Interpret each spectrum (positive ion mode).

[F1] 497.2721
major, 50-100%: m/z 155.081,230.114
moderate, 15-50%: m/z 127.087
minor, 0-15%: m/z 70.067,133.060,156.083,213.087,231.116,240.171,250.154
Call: Tentatively CCC(C)C(NC(=O)C1CCCN1C(=O)CN)C(=O)N1CCCC1C(=O)NC(CC(N)=O)C(=O)O or a related isomer (C22H36N6O7, [M+H]+). Confidence 0.52. Eluted at 2.3 min.
Peaks: m/z 127.087 C6H11N2O+; m/z 155.081 C7H11N2O2+; m/z 213.087 C9H13N2O4+; m/z 230.114 C9H16N3O4+; m/z 240.171 C12H22N3O2+
Ranked candidates for C22H36N6O7 [M+H]+: CCC(C)C(NC(=O)C1CCCN1C(=O)CN)C(=O)N1CCCC1C(=O)NC(CC(N)=O)C(=O)O: 30%; CC(C)CC(NC(=O)C1CCCN1C(=O)CN)C(=O)N1CCCC1C(=O)NC(CC(N)=O)C(=O)O (in silico): 10%; other: 60%

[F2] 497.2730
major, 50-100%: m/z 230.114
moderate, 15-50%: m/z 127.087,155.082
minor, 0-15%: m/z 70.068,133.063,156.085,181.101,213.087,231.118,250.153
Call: Tentatively CCC(C)C(NC(=O)C1CCCN1C(=O)CN)C(=O)N1CCCC1C(=O)NC(CC(N)=O)C(=O)O or a related isomer (C22H36N6O7, [M+H]+). Class: Polypeptides. Confidence 0.52. Eluted at 2.3 min.
Peaks: m/z 127.087 C6H11N2O+; m/z 155.082 C7H11N2O2+; m/z 230.114 C9H16N3O4+
Ranked candidates for C22H36N6O7 [M+H]+: CCC(C)C(NC(=O)C1CCCN1C(=O)CN)C(=O)N1CCCC1C(=O)NC(CC(N)=O)C(=O)O: 30%; CC(C)CC(NC(=O)C1CCCN1C(=O)CN)C(=O)N1CCCC1C(=O)NC(CC(N)=O)C(=O)O (in silico): 10%; other: 60%

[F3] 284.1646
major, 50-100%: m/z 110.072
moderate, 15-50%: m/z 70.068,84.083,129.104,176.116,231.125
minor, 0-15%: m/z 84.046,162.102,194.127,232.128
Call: By mass alone: 162.102 C9H12N3+. Eluted at 2.2 min.

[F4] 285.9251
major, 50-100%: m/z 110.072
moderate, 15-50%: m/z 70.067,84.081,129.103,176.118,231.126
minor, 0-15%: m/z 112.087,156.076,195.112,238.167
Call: By mass alone: 84.081 C5H10N+. Eluted at 2.0 min.

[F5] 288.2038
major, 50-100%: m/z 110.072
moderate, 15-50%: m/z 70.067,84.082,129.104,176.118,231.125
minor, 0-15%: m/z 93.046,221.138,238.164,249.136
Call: By mass alone: 110.072 C5H8N3+. Eluted at 2.0 min.

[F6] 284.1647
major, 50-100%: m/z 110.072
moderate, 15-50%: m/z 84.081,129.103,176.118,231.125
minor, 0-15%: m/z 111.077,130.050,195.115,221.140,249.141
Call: By mass alone: 84.081 C5H10N+. Eluted at 2.3 min.

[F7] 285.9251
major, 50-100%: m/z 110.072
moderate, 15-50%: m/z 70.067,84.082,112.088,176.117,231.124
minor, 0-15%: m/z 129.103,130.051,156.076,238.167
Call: Unassigned. Eluted at 1.5 min.

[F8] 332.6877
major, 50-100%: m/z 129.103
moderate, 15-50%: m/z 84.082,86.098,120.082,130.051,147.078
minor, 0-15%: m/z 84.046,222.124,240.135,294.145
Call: By mass alone: 130.051 C5H8NO3+, 129.103 C6H13N2O+, 120.082 C8H10N+, 86.098 C5H12N+, 84.082 C5H10N+. Eluted at 1.6 min.

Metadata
Source given for the study: food metagenome
MS platform: maXis
Preparation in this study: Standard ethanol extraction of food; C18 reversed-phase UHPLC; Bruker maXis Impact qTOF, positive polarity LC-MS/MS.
Sample: method: C18 UHPLC, positive mode, maXis Impact; extract: ethanol
Project: GFOP - Food - plate25 complex mixed
Repository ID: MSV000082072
